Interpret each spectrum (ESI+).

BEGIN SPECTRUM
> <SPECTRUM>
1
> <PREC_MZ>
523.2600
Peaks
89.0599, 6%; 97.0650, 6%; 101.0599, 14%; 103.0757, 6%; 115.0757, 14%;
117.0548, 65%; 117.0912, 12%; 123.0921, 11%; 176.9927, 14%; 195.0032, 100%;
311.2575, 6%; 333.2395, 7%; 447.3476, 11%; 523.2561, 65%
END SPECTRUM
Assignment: Low-mass fragments fit 123.0921 C7H11N2+, 117.0912 C6H13O2+, 117.0548 C5H9O3+, 115.0757 C6H11O2+, 101.0599 C5H9O2+. Formula: undetermined. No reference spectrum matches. RT 589 s.

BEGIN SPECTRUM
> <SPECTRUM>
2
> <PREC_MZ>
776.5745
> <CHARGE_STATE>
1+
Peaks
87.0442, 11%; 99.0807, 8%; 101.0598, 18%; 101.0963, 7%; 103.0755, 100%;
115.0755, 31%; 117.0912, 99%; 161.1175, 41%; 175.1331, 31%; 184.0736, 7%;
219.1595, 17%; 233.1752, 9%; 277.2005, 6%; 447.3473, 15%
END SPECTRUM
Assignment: Fragment formulas: 117.0912 C6H13O2+, 103.0755 C5H11O2+. Likely formula C38H78O14 ([M+NH4]+, ion C38H82NO14+). RT 589 s.
Possible structures for C38H78O14 [M+NH4]+ (probability): CCOCC(O)COC(C)COC(C)COC(C)COC(C)COC(C)COC(C)COC(C)COC(C)COC(C)COC(C)COC(C)CO: 0.13; CC(O)COC(C)COC(C)COC(C)COC(C)COC(C)COC(C)COC(C)COC(C)COC(C)COC(C)COC(C)COCCO (in silico): 0.08; CC(CO)OCC(C)OCC(C)OCC(C)OCC(C)OCC(C)OCC(C)OCC(C)OCC(C)OCC(C)OCC(C)OCC(C)OCCO (in silico): 0.06; other: 0.73

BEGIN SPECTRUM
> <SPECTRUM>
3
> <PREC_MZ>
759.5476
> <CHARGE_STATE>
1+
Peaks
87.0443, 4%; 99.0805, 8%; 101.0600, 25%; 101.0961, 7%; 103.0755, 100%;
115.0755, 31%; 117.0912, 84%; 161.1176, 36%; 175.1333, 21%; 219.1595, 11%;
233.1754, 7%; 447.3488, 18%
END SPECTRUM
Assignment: Best ion formula, uncertain: C38H79O14+. This ion alone may not settle the call. RT 589 s.

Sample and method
Species: Pseudo-nitzschia subpacifica
Instrument: Q-Exactive
Run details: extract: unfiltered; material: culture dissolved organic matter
Study: Pseudonitzschia Metabolomes
